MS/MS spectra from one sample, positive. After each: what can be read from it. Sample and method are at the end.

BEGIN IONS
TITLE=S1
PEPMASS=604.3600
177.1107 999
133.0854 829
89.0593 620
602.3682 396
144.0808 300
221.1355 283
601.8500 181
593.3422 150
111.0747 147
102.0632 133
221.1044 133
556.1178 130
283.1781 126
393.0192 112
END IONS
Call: Low-mass fragments fit 144.0808 C10H10N+, 89.0593 C4H9O2+. Commonly read as 89.0593 (polyethylene glycol unit), though other structures fit. Retention time: 3.6 min.

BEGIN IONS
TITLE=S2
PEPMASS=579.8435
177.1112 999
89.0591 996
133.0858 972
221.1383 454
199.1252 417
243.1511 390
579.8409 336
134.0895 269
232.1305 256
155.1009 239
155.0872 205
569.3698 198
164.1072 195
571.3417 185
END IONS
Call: Low-mass fragments fit 164.1072 C10H14NO+, 89.0591 C4H9O2+. Commonly read as 89.0591 (polyethylene glycol unit), though other structures fit. Retention time: 3.6 min.

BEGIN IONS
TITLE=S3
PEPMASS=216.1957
216.1952 999 precursor
198.1857 594 C12H24NO+ (loss of H2O)
181.1244 114
199.1700 93 C12H23O2+ (loss of NH3)
100.0717 79
143.9714 79
137.1083 76
188.9671 73
211.0186 70
199.1295 47
END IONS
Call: Ion C12H26NO2+, likely [M+H]+ of C12H25NO2; structure open. Confidence 0.77. Retention time: 3.6 min.
Possible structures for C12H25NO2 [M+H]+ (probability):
4-hydroxy-N-(5-methylhexyl)pentanamide, CC(C)CCCCNC(=O)CCC(C)O, p=0.09
not listed, p=0.91

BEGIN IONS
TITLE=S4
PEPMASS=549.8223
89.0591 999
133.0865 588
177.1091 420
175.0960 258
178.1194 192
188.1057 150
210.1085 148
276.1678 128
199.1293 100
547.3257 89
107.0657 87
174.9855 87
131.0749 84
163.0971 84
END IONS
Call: Low-mass fragments fit 133.0865 C6H13O3+, 89.0591 C4H9O2+. Commonly read as 133.0865 (polyethylene glycol unit), 89.0591 (polyethylene glycol unit), though other structures fit. Retention time: 3.5 min.

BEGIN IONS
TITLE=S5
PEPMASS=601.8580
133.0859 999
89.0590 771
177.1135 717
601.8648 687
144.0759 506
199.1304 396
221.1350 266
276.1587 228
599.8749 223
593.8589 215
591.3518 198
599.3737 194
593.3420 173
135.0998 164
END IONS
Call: Low-mass fragments fit 144.0759 C5H10N3O2+, 133.0859 C6H13O3+, 89.0590 C4H9O2+. Commonly read as 133.0859 (polyethylene glycol unit), 89.0590 (polyethylene glycol unit), though other structures fit. Retention time: 3.6 min.

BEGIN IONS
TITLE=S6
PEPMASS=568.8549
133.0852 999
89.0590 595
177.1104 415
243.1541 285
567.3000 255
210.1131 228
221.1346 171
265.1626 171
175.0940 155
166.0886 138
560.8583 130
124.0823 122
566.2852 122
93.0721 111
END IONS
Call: Low-mass fragments fit 89.0590 C4H9O2+. Commonly read as 89.0590 (polyethylene glycol unit), though other structures fit. Retention time: 3.6 min.

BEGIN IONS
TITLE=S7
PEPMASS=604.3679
133.0852 999 C6H13O3+
177.1121 497 C8H17O4+
89.0588 346 C4H9O2+
87.0437 266 C4H7O2+
601.8648 262
131.0700 215 C6H11O3+
243.1499 171
134.0884 132
124.0819 124
221.1396 104 C13H19NO2+•
199.1255 102
265.1650 97 C12H25O6+
102.0684 94
168.1060 81
END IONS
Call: Best ion formula, uncertain: C30H54NO11+. This scan alone may not settle the call. Confidence 0.89. Retention time: 3.6 min.

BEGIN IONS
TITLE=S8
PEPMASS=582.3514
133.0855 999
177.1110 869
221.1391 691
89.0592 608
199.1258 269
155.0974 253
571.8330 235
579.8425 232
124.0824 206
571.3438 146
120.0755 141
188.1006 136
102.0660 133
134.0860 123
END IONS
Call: Low-mass fragments fit 89.0592 C4H9O2+. Commonly read as 89.0592 (polyethylene glycol unit), though other structures fit. Retention time: 3.6 min.

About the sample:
Source: Homo sapiens
Mass spectrometer: maXis
Study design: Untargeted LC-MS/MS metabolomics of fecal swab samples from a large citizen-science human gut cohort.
Clinical group: healthy
Material: feces
Extract: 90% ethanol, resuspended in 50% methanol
Project: AmericanGut3K dataset
